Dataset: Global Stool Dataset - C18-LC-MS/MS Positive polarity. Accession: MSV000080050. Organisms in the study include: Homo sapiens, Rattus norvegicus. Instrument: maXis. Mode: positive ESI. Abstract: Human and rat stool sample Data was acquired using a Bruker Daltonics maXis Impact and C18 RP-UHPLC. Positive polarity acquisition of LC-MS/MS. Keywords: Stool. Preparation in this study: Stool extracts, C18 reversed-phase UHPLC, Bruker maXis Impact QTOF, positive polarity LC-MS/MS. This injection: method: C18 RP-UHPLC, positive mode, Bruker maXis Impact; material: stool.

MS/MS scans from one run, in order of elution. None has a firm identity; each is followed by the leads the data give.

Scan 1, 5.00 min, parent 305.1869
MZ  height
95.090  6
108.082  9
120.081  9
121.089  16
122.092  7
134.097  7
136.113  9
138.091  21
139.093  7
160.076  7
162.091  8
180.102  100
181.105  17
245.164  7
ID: Likely formula C17H24N2O3 ([M+H]+, ion C17H25N2O3+). A better scan would help confirm this. Estimated probability 0.71.
Peaks: 108.082: C7H10N+ | 120.081: C8H10N+ | 134.097: C9H12N+ | 136.113: C9H14N+ | 138.091: C8H12NO+ | 160.076: C10H10NO+ | 162.091: C10H12NO+ | 180.102: C10H14NO2+ | 245.164: C15H21N2O+ (C2H4O2 lost)

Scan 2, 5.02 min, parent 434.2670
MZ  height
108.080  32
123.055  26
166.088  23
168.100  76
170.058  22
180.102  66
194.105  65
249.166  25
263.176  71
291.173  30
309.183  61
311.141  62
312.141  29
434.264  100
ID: The ion is C23H36N3O5+. A better scan would help confirm this. Estimated probability 0.90.
Peaks: 108.080: C7H10N+ | 123.055: C6H7N2O+ | 168.100: C9H14NO2+ | 170.058: C11H8NO+ | 180.102: C10H14NO2+ | 263.176: C15H23N2O2+ | 434.264: precursor

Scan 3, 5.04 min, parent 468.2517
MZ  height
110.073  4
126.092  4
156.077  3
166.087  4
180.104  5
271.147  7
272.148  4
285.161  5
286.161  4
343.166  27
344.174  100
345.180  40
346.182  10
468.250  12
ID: Formula candidates: C26H34N3O5+ (score 0.28, explains 97%).

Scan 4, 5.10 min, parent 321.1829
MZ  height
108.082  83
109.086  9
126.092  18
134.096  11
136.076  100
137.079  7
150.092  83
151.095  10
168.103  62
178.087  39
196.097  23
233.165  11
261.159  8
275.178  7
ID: Likely formula C17H24N2O4 ([M+H]+, ion C17H25N2O4+). Estimated probability 0.89.
Peaks: 108.082: C7H10N+ | 126.092: C7H12NO+ | 134.096: C9H12N+ | 136.076: C8H10NO+ | 150.092: C9H12NO+ | 168.103: C9H14NO2+ | 178.087: C10H12NO2+ | 196.097: C10H14NO3+ | 233.165: C14H21N2O+ (C3H4O3 lost) | 261.159: C15H21N2O2+ (C2H4O2 lost) | 275.178: C16H23N2O2+ (CH2O2 lost)

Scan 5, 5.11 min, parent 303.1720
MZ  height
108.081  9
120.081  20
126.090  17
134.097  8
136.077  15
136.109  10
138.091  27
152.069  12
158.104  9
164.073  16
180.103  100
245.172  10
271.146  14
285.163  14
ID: Likely formula C17H22N2O3 ([M+H]+, ion C17H23N2O3+). A better scan would help confirm this. Estimated probability 0.71.
Peaks: 108.081: C7H10N+ | 120.081: C8H10N+ | 126.090: C7H12NO+ | 134.097: C9H12N+ | 136.077: C8H10NO+ | 138.091: C8H12NO+ | 152.069: C8H10NO2+ | 164.073: C9H10NO2+ | 180.103: C10H14NO2+ | 271.146: C16H19N2O2+ (CH4O lost) | 285.163: C17H21N2O2+ (H2O lost)

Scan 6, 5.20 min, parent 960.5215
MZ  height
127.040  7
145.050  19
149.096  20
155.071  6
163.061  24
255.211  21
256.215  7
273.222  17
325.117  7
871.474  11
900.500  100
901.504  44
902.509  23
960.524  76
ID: Tentative composition C47H78NO19+. Estimated probability 0.53.
Peaks: 127.040: C6H7O3+ | 145.050: C6H9O4+ | 149.096: C10H13O+ | 155.071: C8H11O3+ | 163.061: C6H11O5+ | 255.211: C19H27+ | 273.222: C19H29O+ | 871.474: C44H71O17+ (C3H7NO2 lost) | 900.500: C45H74NO17+ (C2H4O2 lost) | 902.509: C45H76NO17+ (C2H2O2 lost) | 960.524: precursor

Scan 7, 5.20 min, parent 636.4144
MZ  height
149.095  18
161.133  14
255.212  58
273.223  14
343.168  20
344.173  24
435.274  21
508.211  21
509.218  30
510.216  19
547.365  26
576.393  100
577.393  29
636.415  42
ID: Likely formula C35H57NO9 ([M+H]+, ion C35H58NO9+). Class: Steroids and steroid derivatives. A better scan would help confirm this. Estimated probability 0.88.
Peaks: 149.095: C10H13O+ | 161.133: C12H17+ | 255.212: C19H27+ | 273.223: C19H29O+ | 343.168: C24H23O2+ | 344.173: C16H26NO7+ | 435.274: C25H39O6+ | 547.365: C32H51O7+ (C3H7NO2 lost) | 576.393: C33H54NO7+ (C2H4O2 lost) | 636.415: precursor
Structure candidates for C35H57NO9 [M+H]+, most likely first: CC(=O)OC1CC(C)CNC12OC1CC3C4CCC5CC(OC6OC(CO)C(O)C(O)C6O)CCC5(C)C4CCC3(C)C1C2C (in silico): 15% | something else: 85%

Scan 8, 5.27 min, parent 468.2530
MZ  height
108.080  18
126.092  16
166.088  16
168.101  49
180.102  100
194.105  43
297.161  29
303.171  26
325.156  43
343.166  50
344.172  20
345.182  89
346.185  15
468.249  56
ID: Formula candidates: C23H38N3O5S+ (score 0.38, explains 96%).

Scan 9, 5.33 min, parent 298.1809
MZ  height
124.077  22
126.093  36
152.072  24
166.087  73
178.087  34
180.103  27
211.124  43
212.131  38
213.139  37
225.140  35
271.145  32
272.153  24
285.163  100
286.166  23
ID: Small ions: 126.093 C7H12NO+.

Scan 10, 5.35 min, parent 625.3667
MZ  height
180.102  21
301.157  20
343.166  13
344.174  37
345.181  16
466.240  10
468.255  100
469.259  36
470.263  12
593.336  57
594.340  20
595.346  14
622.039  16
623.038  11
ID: Likely formula C34H48N4O7 ([M+H]+, ion C34H49N4O7+). A better scan would help confirm this. Estimated probability 0.82.
Peaks: 180.102: C10H14NO2+ | 466.240: C31H32NO3+ | 468.255: C31H34NO3+ | 593.336: C33H45N4O6+ (CH4O lost) | 595.346: C33H47N4O6+ (CH2O lost)

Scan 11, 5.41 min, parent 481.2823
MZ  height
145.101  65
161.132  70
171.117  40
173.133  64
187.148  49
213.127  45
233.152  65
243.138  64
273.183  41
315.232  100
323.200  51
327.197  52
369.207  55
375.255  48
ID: Tentative composition C26H41O8+. Estimated probability 0.84.
Peaks: 145.101: C11H13+ | 161.132: C12H17+ | 171.117: C13H15+ | 173.133: C13H17+ | 187.148: C14H19+ | 213.127: C15H17O+ | 233.152: C15H21O2+ | 243.138: C16H19O2+ | 273.183: C18H25O2+ | 315.232: C21H31O2+ | 369.207: C23H29O4+ | 375.255: C23H35O4+

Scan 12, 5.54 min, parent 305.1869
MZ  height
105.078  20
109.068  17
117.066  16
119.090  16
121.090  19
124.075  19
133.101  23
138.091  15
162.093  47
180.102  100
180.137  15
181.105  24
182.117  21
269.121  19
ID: Formula candidates: C17H25N2O3+ (score 0.37, explains 77%).

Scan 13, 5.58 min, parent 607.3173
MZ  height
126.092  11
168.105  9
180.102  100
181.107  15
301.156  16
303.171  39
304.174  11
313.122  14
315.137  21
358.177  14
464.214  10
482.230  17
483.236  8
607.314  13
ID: Likely formula C33H42N4O7 ([M+H]+, ion C33H43N4O7+). Class: Tetrapyrroles and derivatives. A better scan would help confirm this. Estimated probability 0.80.
Peaks: 126.092: C7H12NO+ | 180.102: C10H14NO2+ | 464.214: C26H30N3O5+ | 483.236: C28H35O7+ | 607.314: precursor

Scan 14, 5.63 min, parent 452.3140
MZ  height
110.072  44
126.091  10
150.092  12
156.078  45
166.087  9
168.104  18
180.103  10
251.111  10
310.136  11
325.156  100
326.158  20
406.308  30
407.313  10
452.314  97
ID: Likely formula C24H41N3O5 ([M+H]+, ion C24H42N3O5+). Class: Carboxylic acids and derivatives. A better scan would help confirm this. Estimated probability 0.89.
Peaks: 110.072: C5H8N3+ | 126.091: C7H12NO+ | 150.092: C9H12NO+ | 156.078: C6H10N3O2+ | 166.087: C9H12NO2+ | 168.104: C9H14NO2+ | 180.103: C10H14NO2+ | 406.308: C23H40N3O3+ (CH2O2 lost) | 452.314: precursor
Structure candidates for C24H41N3O5 [M+H]+, most likely first: O=C(O)CCCCCCCCCCCCCCCCC(=O)NC(Cc1cnc[nH]1)C(=O)O (in silico): 11% | O=C(CCCCCCCC1OC1CCCCCCCCO)NC(Cc1cnc[nH]1)C(=O)O (in silico): 4% | something else: 85%

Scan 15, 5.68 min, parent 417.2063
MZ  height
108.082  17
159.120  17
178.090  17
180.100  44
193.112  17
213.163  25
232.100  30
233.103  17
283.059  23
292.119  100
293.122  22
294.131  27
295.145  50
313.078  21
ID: Formula candidates: C19H33N2O6S+ (score 0.10, explains 90%). Small ions: 108.082 C7H10N+.

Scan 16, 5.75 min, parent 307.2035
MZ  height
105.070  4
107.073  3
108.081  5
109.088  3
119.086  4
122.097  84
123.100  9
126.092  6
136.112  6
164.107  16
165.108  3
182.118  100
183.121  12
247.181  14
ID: Tentative composition C17H27N2O3+. Estimated probability 0.51.
Peaks: 105.070: C8H9+ | 108.081: C7H10N+ | 122.097: C8H12N+ | 126.092: C7H12NO+ | 136.112: C9H14N+ | 164.107: C10H14NO+ | 182.118: C10H16NO2+ | 247.181: C15H23N2O+ (C2H4O2 lost)

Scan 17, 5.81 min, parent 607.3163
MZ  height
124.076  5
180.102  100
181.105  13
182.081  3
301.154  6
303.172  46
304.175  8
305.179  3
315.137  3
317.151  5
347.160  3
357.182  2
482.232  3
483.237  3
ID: Tentative composition C33H43N4O7+. Class: Tetrapyrroles and derivatives. Estimated probability 0.89.
Peaks: 124.076: C7H10NO+ | 180.102: C10H14NO2+

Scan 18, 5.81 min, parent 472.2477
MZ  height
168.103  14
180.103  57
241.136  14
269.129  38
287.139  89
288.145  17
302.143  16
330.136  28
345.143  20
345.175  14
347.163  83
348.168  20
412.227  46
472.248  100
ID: Likely formula C25H33N3O6 ([M+H]+, ion C25H34N3O6+). Class: Tetrapyrroles and derivatives. A better scan would help confirm this. Estimated probability 0.86.
Peaks: 168.103: C9H14NO2+ | 180.103: C10H14NO2+ | 241.136: C15H17N2O+ | 269.129: C16H17N2O2+ | 287.139: C16H19N2O3+ | 288.145: C13H22NO6+ | 330.136: C18H20NO5+ | 345.143: C18H21N2O5+ | 412.227: C23H30N3O4+ (C2H4O2 lost) | 472.248: precursor

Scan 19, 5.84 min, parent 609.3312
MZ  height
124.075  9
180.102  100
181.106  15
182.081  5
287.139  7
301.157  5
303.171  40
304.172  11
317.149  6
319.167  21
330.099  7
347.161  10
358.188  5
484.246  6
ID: Likely formula C33H44N4O7 ([M+H]+, ion C33H45N4O7+). Class: Tetrapyrroles and derivatives. Estimated probability 0.82.
Peaks: 124.075: C7H10NO+ | 180.102: C10H14NO2+ | 182.081: C9H12NO3+ | 287.139: C16H19N2O3+ | 303.171: C17H23N2O3+ | 330.099: C17H16NO6+
Structure candidates for C33H44N4O7 [M+H]+, most likely first: CCC1=C(C)C(Cc2[nH]c(Cc3[nH]c(CC4NC(=O)C(C)=C4CCO)c(C)c3CCC(=O)O)c(CCC(=O)O)c2C)NC1=O: 30% | CC=C1C(=O)NC(Cc2[nH]c(Cc3[nH]c(=CC4NC(=O)C(C)C4CC)c(=CO)c3CCC(=O)O)c(CCC(=O)O)c2C)C1C: 4% | CCC1C(=O)NC(Cc2[nH]c(Cc3[nH]c(C=C4NC(=O)C(C)C4CC)c(C)c3CCC(=O)O)c(CCC(=O)O)c2C)C1=CO: 4% | something else: 62%

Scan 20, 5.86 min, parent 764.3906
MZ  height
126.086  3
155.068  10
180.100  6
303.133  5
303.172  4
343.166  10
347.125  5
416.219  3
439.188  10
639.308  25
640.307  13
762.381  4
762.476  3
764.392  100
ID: No annotation.

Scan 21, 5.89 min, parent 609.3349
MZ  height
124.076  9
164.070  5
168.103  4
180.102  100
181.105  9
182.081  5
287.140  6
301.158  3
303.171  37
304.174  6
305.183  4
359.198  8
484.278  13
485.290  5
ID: Likely formula C33H44N4O7 ([M+H]+, ion C33H45N4O7+). Class: Tetrapyrroles and derivatives. Estimated probability 0.83.
Peaks: 124.076: C7H10NO+ | 164.070: C9H10NO2+ | 180.102: C10H14NO2+ | 182.081: C9H12NO3+ | 287.140: C16H19N2O3+ | 303.171: C17H23N2O3+ | 484.278: C27H38N3O5+
Structure candidates for C33H44N4O7 [M+H]+, most likely first: CCC1=C(C)C(Cc2[nH]c(Cc3[nH]c(CC4NC(=O)C(C)=C4CCO)c(C)c3CCC(=O)O)c(CCC(=O)O)c2C)NC1=O: 30% | CC=C1C(=O)NC(Cc2[nH]c(Cc3[nH]c(=CC4NC(=O)C(C)C4CC)c(=CO)c3CCC(=O)O)c(CCC(=O)O)c2C)C1C: 4% | CCC1C(=O)NC(Cc2[nH]c(Cc3[nH]c(C=C4NC(=O)C(C)C4CC)c(C)c3CCC(=O)O)c(CCC(=O)O)c2C)C1=CO: 4% | something else: 62%

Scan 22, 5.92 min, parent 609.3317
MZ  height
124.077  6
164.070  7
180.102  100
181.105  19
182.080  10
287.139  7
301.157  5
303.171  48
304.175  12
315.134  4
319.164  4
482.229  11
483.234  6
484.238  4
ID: Likely formula C33H44N4O7 ([M+H]+, ion C33H45N4O7+). Class: Tetrapyrroles and derivatives. Estimated probability 0.84.
Peaks: 124.077: C7H10NO+ | 164.070: C9H10NO2+ | 180.102: C10H14NO2+ | 182.080: C9H12NO3+ | 287.139: C16H19N2O3+ | 303.171: C17H23N2O3+ | 483.234: C28H35O7+ | 484.238: C27H34NO7+
Structure candidates for C33H44N4O7 [M+H]+, most likely first: CCC1=C(C)C(Cc2[nH]c(Cc3[nH]c(CC4NC(=O)C(C)=C4CCO)c(C)c3CCC(=O)O)c(CCC(=O)O)c2C)NC1=O: 30% | CC=C1C(=O)NC(Cc2[nH]c(Cc3[nH]c(=CC4NC(=O)C(C)C4CC)c(=CO)c3CCC(=O)O)c(CCC(=O)O)c2C)C1C: 4% | CCC1C(=O)NC(Cc2[nH]c(Cc3[nH]c(C=C4NC(=O)C(C)C4CC)c(C)c3CCC(=O)O)c(CCC(=O)O)c2C)C1=CO: 4% | something else: 62%

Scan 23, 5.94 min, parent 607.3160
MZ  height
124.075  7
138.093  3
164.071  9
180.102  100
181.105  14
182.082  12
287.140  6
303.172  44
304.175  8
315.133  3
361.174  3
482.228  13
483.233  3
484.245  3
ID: Likely formula C33H42N4O7 ([M+H]+, ion C33H43N4O7+). Class: Tetrapyrroles and derivatives. Estimated probability 0.88.
Peaks: 124.075: C7H10NO+ | 164.071: C9H10NO2+ | 180.102: C10H14NO2+ | 182.082: C9H12NO3+

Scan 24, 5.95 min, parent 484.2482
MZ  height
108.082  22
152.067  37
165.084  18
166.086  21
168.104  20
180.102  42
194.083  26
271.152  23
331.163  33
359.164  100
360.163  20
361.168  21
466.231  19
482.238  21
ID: Likely formula C26H33N3O6 ([M+H]+, ion C26H34N3O6+). A better scan would help confirm this. Estimated probability 0.80.
Peaks: 108.082: C7H10N+ | 152.067: C3H10N3O4+ | 166.086: C9H12NO2+ | 168.104: C9H14NO2+ | 180.102: C10H14NO2+ | 271.152: C14H23O5+ | 331.163: C18H23N2O4+ | 360.163: C23H22NO3+ | 466.231: C26H32N3O5+ (H2O lost)

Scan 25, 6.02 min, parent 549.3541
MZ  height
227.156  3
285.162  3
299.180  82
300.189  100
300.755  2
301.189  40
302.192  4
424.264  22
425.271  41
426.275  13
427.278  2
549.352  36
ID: Tentative composition C30H49N2O7+. Another ion of the same compound would help confirm this. Estimated probability 0.50.
Peaks: 425.271: C27H37O4+ | 549.352: precursor

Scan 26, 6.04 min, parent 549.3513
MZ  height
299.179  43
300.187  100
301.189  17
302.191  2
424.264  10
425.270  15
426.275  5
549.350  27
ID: Likely formula C32H44N4O4 ([M+H]+, ion C32H45N4O4+). A better scan would help confirm this. Estimated probability 0.78.
Peaks: 425.270: C27H37O4+ | 549.350: precursor

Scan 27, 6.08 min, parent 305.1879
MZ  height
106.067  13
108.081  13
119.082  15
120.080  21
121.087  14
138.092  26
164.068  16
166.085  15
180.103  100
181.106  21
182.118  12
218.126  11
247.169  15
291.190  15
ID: Formula candidates: C17H25N2O3+ (score 0.32, explains 65%).

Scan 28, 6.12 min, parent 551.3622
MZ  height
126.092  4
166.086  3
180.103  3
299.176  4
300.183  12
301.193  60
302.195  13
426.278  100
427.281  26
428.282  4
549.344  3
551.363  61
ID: Tentative composition C32H47N4O4+. Estimated probability 0.50.
Peaks: 299.176: C18H23N2O2+ | 551.363: precursor

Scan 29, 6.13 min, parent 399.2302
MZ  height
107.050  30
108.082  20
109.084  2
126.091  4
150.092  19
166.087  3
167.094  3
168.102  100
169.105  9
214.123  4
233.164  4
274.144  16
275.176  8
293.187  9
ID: Likely formula C23H30N2O4 ([M+H]+, ion C23H31N2O4+). Estimated probability 0.85.
Peaks: 107.050: C7H7O+ | 108.082: C7H10N+ | 126.091: C7H12NO+ | 150.092: C9H12NO+ | 168.102: C9H14NO2+ | 274.144: C16H20NO3+ | 275.176: C16H23N2O2+ | 293.187: C16H25N2O3+
